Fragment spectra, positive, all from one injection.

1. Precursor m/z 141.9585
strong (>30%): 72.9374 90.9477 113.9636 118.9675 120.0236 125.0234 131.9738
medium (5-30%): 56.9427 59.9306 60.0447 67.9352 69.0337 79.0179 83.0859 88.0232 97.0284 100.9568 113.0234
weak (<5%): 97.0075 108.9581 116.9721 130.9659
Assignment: Likely inorganic or metal-containing ion. RT = 181 s

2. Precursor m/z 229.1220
strong (>30%): 211.1110 [C15H15O+ (loss of H2O)] 229.1220 [C15H17O2+ (precursor)]
medium (5-30%): 105.0340 [C7H5O+]
weak (<5%): 74.0595 169.0659
Assignment: Ion formula C15H17O2+; adduct and structure open. RT = 242 s.
Structure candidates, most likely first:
Irofulven, CC1=C(CO)C2=C(C)C3(CC3)C(C)(O)C(=O)C2=C1 as [M+H-H2O]+: 0.26
O=C1C=CC23CCC4(CCCCC4=CC2=C1)O3 as [M+H]+: 0.04
something else: 0.70

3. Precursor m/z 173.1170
strong (>30%): 67.0545 [C5H7+] 109.1011 [C8H13+ (loss of CH2O2 + H2O)]
medium (5-30%): 59.0497 [C3H7O+] 81.0701 [C6H9+ (loss of C3H8O3)] 83.0856 [C6H11+ (loss of C3H6O3)] 119.0856 [C9H11+ (loss of 3 H2O)] 130.9665 148.9771 149.9784 150.0138 173.1175 [C9H17O3+ (precursor)]
weak (<5%): 55.0548 71.0495 85.0649 89.0706 89.9397 91.0541 [C7H7+ (loss of C2H10O3)] 95.0856 [C7H11+ (loss of C2H6O3)] 107.9503 111.0804 [C7H11O+ (loss of C2H6O2)] 125.9611 149.9402
Assignment: Likely formula C9H16O3 ([M+H]+, ion C9H17O3+). RT = 267 s

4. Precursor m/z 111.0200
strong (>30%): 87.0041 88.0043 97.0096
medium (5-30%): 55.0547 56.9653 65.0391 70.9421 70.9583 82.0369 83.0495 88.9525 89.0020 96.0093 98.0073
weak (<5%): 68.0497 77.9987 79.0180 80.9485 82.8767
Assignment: No annotation. RT = 218 s

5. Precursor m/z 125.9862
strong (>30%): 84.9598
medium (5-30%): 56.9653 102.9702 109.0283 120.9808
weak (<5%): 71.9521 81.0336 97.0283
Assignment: Reads as calcium adduct ion (CaC3H4NO2+). RT = 206 s

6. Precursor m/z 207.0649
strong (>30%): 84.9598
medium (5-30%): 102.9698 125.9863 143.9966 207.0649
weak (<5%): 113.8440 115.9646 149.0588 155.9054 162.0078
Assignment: Reads as calcium adduct ion (CaC5H15N2O4+). RT = 201 s

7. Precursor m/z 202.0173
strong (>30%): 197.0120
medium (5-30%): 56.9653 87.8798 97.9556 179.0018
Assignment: Reads as calcium adduct ion (CaC9H8NO2+). RT = 178 s

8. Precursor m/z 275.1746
strong (>30%): 147.0437 [C9H7O2+ coumaroyl acylium] 204.1019 [C12H14NO2+ (piece *CCCNC(=O)C=Cc1ccc(O)cc1)] 275.1739 [C16H23N2O2+ (precursor)]
medium (5-30%): 72.0811 [C4H10N+ (piece *N1CCCC1)] 203.1178 [C12H15N2O+ (loss of C4H8O)] 211.9755
weak (<5%): 55.9348 106.0139 205.1054
Assignment: Likely O=C(C=Cc1ccc(O)cc1)NCCCN1CCCC1 (C16H22N2O2, [M+H]+). RT = 180 s.
Structure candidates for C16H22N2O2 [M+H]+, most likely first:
O=C(C=Cc1ccc(O)cc1)NCCCN1CCCC1: 0.73
something else: 0.27

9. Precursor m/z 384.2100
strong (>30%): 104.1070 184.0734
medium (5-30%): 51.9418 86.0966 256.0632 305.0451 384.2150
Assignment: By mass alone: 104.1070 C5H14NO+, 86.0966 C5H12N+. Commonly read as 104.1070 (choline), though other structures fit. RT = 221 s

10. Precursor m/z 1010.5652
strong (>30%): 70.0654 [C4H8N+] 84.0445 [C4H6NO+] 86.0965 [C5H12N+] 101.0709 [C4H9N2O+] 136.0757 [C8H10NO+]
medium (5-30%): 72.0811 [C4H10N+] 84.0809 [C5H10N+] 92.9687 110.0713 [C5H8N3+] 115.0866 [C5H11N2O+] 120.0807 [C8H10N+] 129.1022 [C6H13N2O+] 131.1176 [C6H15N2O+] 159.0912 [C10H11N2+] 187.1068 242.1505 [C11H20N3O3+] 298.1154 315.1439 410.9937 455.2954 560.3787
Assignment: Best ion formula, uncertain: C49H76N11O12+. A better scan would help confirm this. RT = 258 s

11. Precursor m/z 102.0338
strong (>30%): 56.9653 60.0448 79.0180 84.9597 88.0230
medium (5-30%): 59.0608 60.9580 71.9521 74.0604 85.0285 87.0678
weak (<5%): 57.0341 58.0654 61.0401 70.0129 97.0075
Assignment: Unknown. RT = 187 s

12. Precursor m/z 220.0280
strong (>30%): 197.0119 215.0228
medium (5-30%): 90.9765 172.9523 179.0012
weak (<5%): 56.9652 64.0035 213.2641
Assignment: Likely metal adduct ion. RT = 178 s

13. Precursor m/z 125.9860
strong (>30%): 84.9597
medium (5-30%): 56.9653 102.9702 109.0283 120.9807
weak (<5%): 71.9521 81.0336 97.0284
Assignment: Reads as calcium adduct ion (CaC3H4NO2+). RT = 238 s

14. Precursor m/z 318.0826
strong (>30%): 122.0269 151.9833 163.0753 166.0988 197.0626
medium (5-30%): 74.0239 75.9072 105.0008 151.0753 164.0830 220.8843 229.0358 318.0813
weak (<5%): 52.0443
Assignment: Candidate ion formulas, none certain: C13H20NO4S2+ (score 0.72, explains 89%). If right, neutral C13H19NO4S2, [M+H]+. Assuming C13H20NO4S2+: peaks explained: 229.0358 C10H13O2S2+, 197.0626 C10H13O2S+, 163.0753 C10H11O2+, 151.9833 C3H6NO2S2+, 151.0753 C9H11O2+, 122.0269 C3H8NO2S+, 105.0008 C3H5O2S+, 74.0239 C2H4NO2+. RT = 207 s

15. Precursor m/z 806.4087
strong (>30%): 70.0655 [C4H8N+] 245.1124 [C10H17N2O5+]
medium (5-30%): 120.0811 [C8H10N+] 137.9647 144.1352 169.0963 [C8H13N2O2+] 217.1334 [C13H17N2O+] 218.1095 219.1507 295.8623 354.0830 441.7195 489.2344 [C24H33N4O7+] 570.4091 581.0516 708.3267
Assignment: [M+H]+ of C41H55N7O10; probably CC(NC(=O)C(NC(=O)C(N)Cc1ccccc1)C(C)C)C(=O)N1CCCC1C(=O)NC(Cc1ccccc1)C(=O)N1CCCC1C(=O)NC(CCC(=O)O)C(=O)O or a near isomer. Likely class: Carboxylic acids and derivatives. RT = 201 s.
Structure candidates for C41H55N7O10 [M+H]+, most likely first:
CC(NC(=O)C(NC(=O)C(N)Cc1ccccc1)C(C)C)C(=O)N1CCCC1C(=O)NC(Cc1ccccc1)C(=O)N1CCCC1C(=O)NC(CCC(=O)O)C(=O)O: 0.72
something else: 0.28

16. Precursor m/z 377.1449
strong (>30%): 244.0956 257.1031
medium (5-30%): 186.1017 [C11H12N3+] 288.9827 360.1162 377.1481 [C17H21N4O6+ (precursor)]
Assignment: Best ion formula, uncertain: C17H21N4O6+. RT = 181 s

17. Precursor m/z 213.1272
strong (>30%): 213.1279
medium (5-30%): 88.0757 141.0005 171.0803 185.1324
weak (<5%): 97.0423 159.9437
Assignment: Best ion formula, uncertain: C15H17O+. RT = 283 s

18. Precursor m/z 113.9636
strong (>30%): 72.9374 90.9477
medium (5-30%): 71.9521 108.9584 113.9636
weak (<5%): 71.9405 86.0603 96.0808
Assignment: Reads as iron adduct ion (FeC2H4NO+). RT = 220 s

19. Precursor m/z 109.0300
strong (>30%): 53.0391 [C4H5+ (loss of C2O2)] 81.0336 [C5H5O+ (loss of CO)] 87.0041 109.0283 [C6H5O2+ (precursor)]
medium (5-30%): 67.0546 96.0093
weak (<5%): 77.9989 81.0701
Assignment: Likely formula C6H4O2 ([M+H]+, ion C6H5O2+). RT = 188 s.
Structure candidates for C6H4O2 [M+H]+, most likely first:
1,4-benzoquinone, O=C1C=CC(=O)C=C1: 0.34
1,2-Benzoquinone, O=C1C=CC=CC1=O: 0.07
7-oxabicyclo[2.2.1]hepta-3,5-dien-2-one, O=C1C=C2C=CC1O2: 0.04
something else: 0.55

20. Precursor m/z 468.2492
strong (>30%): 177.0549 [C10H9O3+] 204.1016 [C12H14NO2+] 292.2011 [C16H26N3O2+]
medium (5-30%): 72.0811 [C4H10N+] 145.0285 [C9H5O2+] 147.0443 [C9H7O2+] 203.1172 [C12H15N2O+] 205.1044 226.0558 234.1124 [C13H16NO3+] 275.1750 [C16H23N2O2+] 305.0216 315.9760 322.2105 431.6694 468.2497 [C26H34N3O5+ (precursor)]
weak (<5%): 151.0625
Assignment: Tentatively COc1cc(C=CC(=O)N(CCCCN)CCCNC(=O)C=Cc2ccc(O)cc2)ccc1O or a related isomer (C26H33N3O5, [M+H]+). RT = 177 s.
Structure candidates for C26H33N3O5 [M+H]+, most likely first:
COc1cc(C=CC(=O)N(CCCCN)CCCNC(=O)C=Cc2ccc(O)cc2)ccc1O: 0.24
COc1cc(C=CC(=O)NCCCCNCCCNC(=O)C=Cc2ccc(O)cc2)ccc1O: 0.08
COc1cc(C=CC(=O)NCCCCN(CCCN)C(=O)C=Cc2ccc(O)cc2)ccc1O: 0.03
something else: 0.65

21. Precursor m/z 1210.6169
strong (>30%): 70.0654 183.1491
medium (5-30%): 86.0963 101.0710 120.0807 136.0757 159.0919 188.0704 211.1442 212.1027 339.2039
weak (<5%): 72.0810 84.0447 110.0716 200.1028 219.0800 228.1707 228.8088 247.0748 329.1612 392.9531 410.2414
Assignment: By mass alone: 159.0919 C10H11N2+, 136.0757 C8H10NO+, 120.0807 C8H10N+, 101.0710 C4H9N2O+, 86.0963 C5H12N+, 70.0654 C4H8N+. Commonly read as 136.0757 (tyrosine immonium), 120.0807 (phenylalanine immonium), 86.0963 (leucine or isoleucine immonium), though other structures fit. RT = 261 s

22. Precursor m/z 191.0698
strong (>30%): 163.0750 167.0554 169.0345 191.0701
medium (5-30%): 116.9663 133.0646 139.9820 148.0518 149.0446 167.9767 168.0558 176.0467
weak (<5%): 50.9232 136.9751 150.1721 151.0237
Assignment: Ion formula C11H11O3+; adduct and structure open. RT = 176 s

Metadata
Instrument: Q Exactive
Preparation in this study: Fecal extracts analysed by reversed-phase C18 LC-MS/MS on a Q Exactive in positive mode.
Run type: medium control
Dataset: ONR Primary - Rat - fecal
Tags: ONR, Stool, metabolomics, sleep, GNPS
MassIVE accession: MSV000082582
